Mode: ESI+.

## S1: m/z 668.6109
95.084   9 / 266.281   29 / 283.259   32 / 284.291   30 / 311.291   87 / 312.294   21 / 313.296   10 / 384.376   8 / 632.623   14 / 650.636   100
Tentative composition C41H82NO5+. This scan alone may not settle the call. Confidence 0.72. Eluted at 3916 s.
Annotated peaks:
95.084 C7H11+
266.281 C18H36N+
283.259 C18H35O2+
284.291 C18H38NO+
311.291 C20H39O2+

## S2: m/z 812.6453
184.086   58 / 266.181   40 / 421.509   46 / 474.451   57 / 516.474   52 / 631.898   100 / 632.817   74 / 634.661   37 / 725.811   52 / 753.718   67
Tentative composition C47H91NO7P+. This scan alone may not settle the call. Eluted at 3917 s.

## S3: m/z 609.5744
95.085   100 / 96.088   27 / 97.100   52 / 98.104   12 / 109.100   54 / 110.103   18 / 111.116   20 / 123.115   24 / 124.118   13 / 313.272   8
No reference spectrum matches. Formula candidates: C39H77O4+ 0.32. Low-mass fragments fit 123.115 C9H15+, 111.116 C8H15+, 109.100 C8H13+, 97.100 C7H13+, 95.085 C7H11+. Eluted at 3920 s.

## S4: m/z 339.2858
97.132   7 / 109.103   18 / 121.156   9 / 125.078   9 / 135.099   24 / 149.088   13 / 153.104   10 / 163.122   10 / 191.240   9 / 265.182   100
Ion formula C21H39O3+; adduct and structure open. This scan alone may not settle the call. Much of the strong signal is not assigned to this ion. Eluted at 3923 s.

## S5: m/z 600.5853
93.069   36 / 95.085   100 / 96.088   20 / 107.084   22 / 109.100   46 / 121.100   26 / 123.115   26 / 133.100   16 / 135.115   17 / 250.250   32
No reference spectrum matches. Formula candidates: C37H78NO4+ 0.34. Low-mass fragments fit 135.115 C10H15+, 133.100 C10H13+, 123.115 C9H15+, 121.100 C9H13+, 109.100 C8H13+, 107.084 C8H11+, 95.085 C7H11+, 93.069 C7H9+. Eluted at 3923 s.

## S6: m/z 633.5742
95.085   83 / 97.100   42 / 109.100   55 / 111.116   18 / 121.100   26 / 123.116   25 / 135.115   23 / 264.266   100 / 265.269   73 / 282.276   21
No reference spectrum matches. No formula scored well. Low-mass fragments fit 135.115 C10H15+, 123.116 C9H15+, 121.100 C9H13+, 111.116 C8H15+, 109.100 C8H13+, 97.100 C7H13+, 95.085 C7H11+. Eluted at 3927 s.

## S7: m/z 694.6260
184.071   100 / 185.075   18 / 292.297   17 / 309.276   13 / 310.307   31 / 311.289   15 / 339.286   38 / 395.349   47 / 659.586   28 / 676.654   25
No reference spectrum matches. No formula scored well. Eluted at 3929 s.

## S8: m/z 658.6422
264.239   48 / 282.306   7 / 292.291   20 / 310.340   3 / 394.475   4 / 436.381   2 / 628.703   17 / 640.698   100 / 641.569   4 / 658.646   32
Ion formula C44H84NO2+; adduct and structure open. This scan alone may not settle the call. Much of the strong signal is not assigned to this ion. Eluted at 3936 s.

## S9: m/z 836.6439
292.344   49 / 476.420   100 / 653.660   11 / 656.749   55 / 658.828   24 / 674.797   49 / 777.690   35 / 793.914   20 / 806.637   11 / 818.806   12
Ion formula C49H91NO7P+; adduct and structure open. This scan alone may not settle the call. Eluted at 3951 s.

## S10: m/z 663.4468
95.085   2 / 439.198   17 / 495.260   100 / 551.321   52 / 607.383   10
Likely Tris(2,4-di-tert-butylphenyl)phosphate, CC(C)(C)c1ccc(OP(=O)(Oc2ccc(C(C)(C)C)cc2C(C)(C)C)Oc2ccc(C(C)(C)C)cc2C(C)(C)C)c(C(C)(C)C)c1 (C42H63O4P, [M+H]+). Class: Organic phosphoric acids and derivatives. Confidence 0.80. Eluted at 3953 s.
Annotated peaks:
439.198 C26H32O4P+
495.260 C30H40O4P+ (loss of C12H24)
551.321 C34H48O4P+ (loss of C8H16)
607.383 C38H56O4P+ (loss of C4H8)
Structure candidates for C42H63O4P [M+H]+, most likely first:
Tris(2,4-di-tert-butylphenyl)phosphate, CC(C)(C)c1ccc(OP(=O)(Oc2ccc(C(C)(C)C)cc2C(C)(C)C)Oc2ccc(C(C)(C)C)cc2C(C)(C)C)c(C(C)(C)C)c1 80%
tris(3,5-ditert-butylphenyl) phosphate, CC(C)(C)c1cc(OP(=O)(Oc2cc(C(C)(C)C)cc(C(C)(C)C)c2)Oc2cc(C(C)(C)C)cc(C(C)(C)C)c2)cc(C(C)(C)C)c1 4%
not listed 16%

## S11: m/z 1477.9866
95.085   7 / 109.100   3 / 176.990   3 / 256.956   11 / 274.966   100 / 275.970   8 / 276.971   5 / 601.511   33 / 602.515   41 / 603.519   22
Tentative composition C81H146NaO17P2+. What was isolated is the M+2 isotope of that ion. Confidence 0.63. Eluted at 3959 s.

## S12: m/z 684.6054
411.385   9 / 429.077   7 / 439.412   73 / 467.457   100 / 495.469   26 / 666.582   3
Ion formula C41H82NO6+; adduct and structure open. This scan alone may not settle the call. Eluted at 3961 s.

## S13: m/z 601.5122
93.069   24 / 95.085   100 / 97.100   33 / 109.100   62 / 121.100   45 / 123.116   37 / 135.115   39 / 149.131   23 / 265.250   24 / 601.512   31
Likely formula C39H70O5 ([M+H-H2O]+, ion C39H69O4+). Confidence 0.82. Eluted at 3963 s.
Annotated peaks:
93.069 C7H9+
95.085 C7H11+
97.100 C7H13+
109.100 C8H13+
121.100 C9H13+
123.116 C9H15+
135.115 C10H15+
149.131 C11H17+
265.250 C18H33O+
601.512 C39H69O4+ precursor

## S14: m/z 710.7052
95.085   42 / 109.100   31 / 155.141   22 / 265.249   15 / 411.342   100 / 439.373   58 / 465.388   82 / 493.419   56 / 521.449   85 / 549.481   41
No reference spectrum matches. No formula scored well. Low-mass fragments fit 155.141 C10H19O+, 109.100 C8H13+, 95.085 C7H11+. Eluted at 3970 s.

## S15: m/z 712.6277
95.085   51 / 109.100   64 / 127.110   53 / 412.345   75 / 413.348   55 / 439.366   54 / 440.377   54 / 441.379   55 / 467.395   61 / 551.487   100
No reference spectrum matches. No formula scored well. Low-mass fragments fit 127.110 C8H15O+, 109.100 C8H13+, 95.085 C7H11+. Eluted at 3978 s.

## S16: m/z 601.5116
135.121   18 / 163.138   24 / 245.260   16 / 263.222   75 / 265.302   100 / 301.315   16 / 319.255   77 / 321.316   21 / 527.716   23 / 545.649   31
Tentative composition C39H69O4+. This scan alone may not settle the call. Much of the strong signal is not assigned to this ion. Eluted at 3985 s.

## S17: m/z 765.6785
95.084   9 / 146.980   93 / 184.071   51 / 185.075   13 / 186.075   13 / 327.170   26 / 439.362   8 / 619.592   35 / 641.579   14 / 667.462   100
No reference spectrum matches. No formula scored well. Low-mass fragments fit 95.084 C7H11+. Eluted at 3988 s.

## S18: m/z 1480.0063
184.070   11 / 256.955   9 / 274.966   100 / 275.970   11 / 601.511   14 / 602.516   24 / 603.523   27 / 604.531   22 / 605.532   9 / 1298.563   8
Tentative composition C81H150NaO17P2+. Class: Glycerophospholipids. This scan alone may not settle the call. Confidence 0.80. Eluted at 3993 s.
Annotated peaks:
184.070 C9H12O4+•
256.955 C3H8NaO8P2+
274.966 C3H10NaO9P2+

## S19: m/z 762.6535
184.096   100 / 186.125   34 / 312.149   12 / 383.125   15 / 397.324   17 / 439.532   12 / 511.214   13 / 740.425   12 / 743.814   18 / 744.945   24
Ion formula C47H88NO6+; adduct and structure open. This scan alone may not settle the call. Eluted at 3997 s.

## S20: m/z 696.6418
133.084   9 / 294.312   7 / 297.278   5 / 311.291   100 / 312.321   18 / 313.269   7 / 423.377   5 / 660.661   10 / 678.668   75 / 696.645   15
Likely formula C43H82O5 ([M+NH4]+, ion C43H86NO5+). Eluted at 4000 s.

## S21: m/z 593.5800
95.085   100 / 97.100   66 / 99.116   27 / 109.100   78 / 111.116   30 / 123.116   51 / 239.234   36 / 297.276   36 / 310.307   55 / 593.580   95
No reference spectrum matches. Formula candidates: C39H77O3+ 0.27. Low-mass fragments fit 123.116 C9H15+, 111.116 C8H15+, 109.100 C8H13+, 99.116 C7H15+, 97.100 C7H13+, 95.085 C7H11+. Eluted at 4009 s.

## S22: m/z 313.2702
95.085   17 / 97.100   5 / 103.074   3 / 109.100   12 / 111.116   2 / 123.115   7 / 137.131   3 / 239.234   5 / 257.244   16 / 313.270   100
Probably MG 16:0, C19H38O4, as [M+H-H2O]+. Confidence 0.74. Eluted at 4011 s.
Annotated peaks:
95.085 C7H11+
97.100 C7H13+
103.074 C5H11O2+
109.100 C8H13+
111.116 C8H15+
123.115 C9H15+ (loss of C10H22O3)
137.131 C10H17+ (loss of C9H20O3)
239.234 C16H31O+ (loss of C3H6O2)
257.244 C16H33O2+ (loss of C3H4O)
313.270 C19H37O3+ precursor

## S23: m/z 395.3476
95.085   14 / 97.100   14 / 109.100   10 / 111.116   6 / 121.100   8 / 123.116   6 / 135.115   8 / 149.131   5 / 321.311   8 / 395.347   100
Tentatively the lipid MG 22:1 (C25H48O4, [M+H-H2O]+). Confidence 0.92. Eluted at 4012 s.
Annotated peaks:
95.085 C7H11+
97.100 C7H13+
109.100 C8H13+
111.116 C8H15+
121.100 C9H13+
123.116 C9H15+
135.115 C10H15+
149.131 C11H17+
321.311 C22H41O+ (loss of C3H6O2)
395.347 C25H47O3+ precursor

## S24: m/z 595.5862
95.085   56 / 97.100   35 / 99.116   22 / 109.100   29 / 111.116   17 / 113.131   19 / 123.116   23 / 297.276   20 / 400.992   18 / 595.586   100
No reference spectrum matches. Formula candidates: C41H75N2+ 0.11. Low-mass fragments fit 123.116 C9H15+, 113.131 C8H17+, 111.116 C8H15+, 109.100 C8H13+, 99.116 C7H15+, 97.100 C7H13+, 95.085 C7H11+. Eluted at 4015 s.

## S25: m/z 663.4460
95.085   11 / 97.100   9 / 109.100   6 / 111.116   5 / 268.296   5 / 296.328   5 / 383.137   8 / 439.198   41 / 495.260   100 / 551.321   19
Likely Tris(2,4-di-tert-butylphenyl)phosphate, CC(C)(C)c1ccc(OP(=O)(Oc2ccc(C(C)(C)C)cc2C(C)(C)C)Oc2ccc(C(C)(C)C)cc2C(C)(C)C)c(C(C)(C)C)c1 (C42H63O4P, [M+H]+). Confidence 0.75. Eluted at 4016 s.
Annotated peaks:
95.085 C7H11+
97.100 C7H13+
109.100 C8H13+
111.116 C8H15+
383.137 C22H24O4P+
439.198 C26H32O4P+
495.260 C30H40O4P+ (loss of C12H24)
551.321 C34H48O4P+ (loss of C8H16)
Structure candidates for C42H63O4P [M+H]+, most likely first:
Tris(2,4-di-tert-butylphenyl)phosphate, CC(C)(C)c1ccc(OP(=O)(Oc2ccc(C(C)(C)C)cc2C(C)(C)C)Oc2ccc(C(C)(C)C)cc2C(C)(C)C)c(C(C)(C)C)c1 75%
tris(3,5-ditert-butylphenyl) phosphate, CC(C)(C)c1cc(OP(=O)(Oc2cc(C(C)(C)C)cc(C(C)(C)C)c2)Oc2cc(C(C)(C)C)cc(C(C)(C)C)c2)cc(C(C)(C)C)c1 4%
not listed 21%

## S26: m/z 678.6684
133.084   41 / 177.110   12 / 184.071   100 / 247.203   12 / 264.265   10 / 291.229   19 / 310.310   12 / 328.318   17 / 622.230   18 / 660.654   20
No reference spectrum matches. No formula scored well. Low-mass fragments fit 133.084 C6H13O3+. Often a marker: 133.084 (polyethylene glycol unit); isomers are possible. Eluted at 4027 s.

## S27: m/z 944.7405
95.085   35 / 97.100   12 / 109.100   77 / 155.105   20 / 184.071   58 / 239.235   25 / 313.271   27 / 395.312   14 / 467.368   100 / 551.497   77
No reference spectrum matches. No formula scored well. Low-mass fragments fit 155.105 C9H15O2+, 109.100 C8H13+, 97.100 C7H13+, 95.085 C7H11+. Eluted at 4031 s.

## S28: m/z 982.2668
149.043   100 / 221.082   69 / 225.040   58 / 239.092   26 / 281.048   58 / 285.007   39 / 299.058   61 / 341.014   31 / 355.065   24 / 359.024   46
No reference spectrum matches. No formula scored well. Low-mass fragments fit 149.043 C5H9O5+. Eluted at 4047 s.

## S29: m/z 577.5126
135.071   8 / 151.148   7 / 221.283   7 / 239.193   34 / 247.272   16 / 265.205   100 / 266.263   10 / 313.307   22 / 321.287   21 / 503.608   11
Ion formula C37H69O4+; adduct and structure open. This scan alone may not settle the call. Eluted at 4055 s.

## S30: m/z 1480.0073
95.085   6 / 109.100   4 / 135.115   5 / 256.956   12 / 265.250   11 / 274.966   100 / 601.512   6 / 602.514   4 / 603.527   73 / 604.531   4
Likely formula C81H150O17P2 ([M+Na]+, ion C81H150NaO17P2+). Class: Glycerophospholipids. Confidence 0.74. Eluted at 4061 s.
Annotated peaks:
95.085 C7H11+
109.100 C8H13+
135.115 C10H15+
256.956 C3H8NaO8P2+
265.250 C18H33O+
274.966 C3H10NaO9P2+

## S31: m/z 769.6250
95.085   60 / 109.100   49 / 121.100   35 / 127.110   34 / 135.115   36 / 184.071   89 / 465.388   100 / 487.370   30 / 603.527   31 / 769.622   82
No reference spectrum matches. No formula scored well. Low-mass fragments fit 135.115 C10H15+, 127.110 C8H15O+, 121.100 C9H13+, 109.100 C8H13+, 95.085 C7H11+. Eluted at 4061 s.

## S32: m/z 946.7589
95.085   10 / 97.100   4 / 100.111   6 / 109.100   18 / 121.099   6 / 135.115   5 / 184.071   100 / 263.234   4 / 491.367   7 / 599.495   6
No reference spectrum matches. No formula scored well. Low-mass fragments fit 109.100 C8H13+, 100.111 C6H14N+, 95.085 C7H11+. Eluted at 4074 s.

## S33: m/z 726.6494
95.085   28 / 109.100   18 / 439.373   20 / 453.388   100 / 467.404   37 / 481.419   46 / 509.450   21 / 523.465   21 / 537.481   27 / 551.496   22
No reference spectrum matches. No formula scored well. Low-mass fragments fit 109.100 C8H13+, 95.085 C7H11+. Eluted at 4079 s.

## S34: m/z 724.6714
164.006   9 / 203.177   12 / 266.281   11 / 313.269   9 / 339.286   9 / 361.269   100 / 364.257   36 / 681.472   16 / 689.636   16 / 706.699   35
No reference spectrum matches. No formula scored well. Eluted at 4085 s.

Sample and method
Organism: Homo sapiens
Acquired on: LTQ Orbitrap Velos
Sample metadata: treatment: pandemic H1N1 influenza virus (Cal04); strain: Calu-3; method: lipidomics LC-MS/MS, positive mode, C18 column, LTQ Orbitrap Velos; material: cultured lung cells, lipid extract; extract: MPLEx chloroform/methanol, organic phase (lipids); time: 24 h
Title: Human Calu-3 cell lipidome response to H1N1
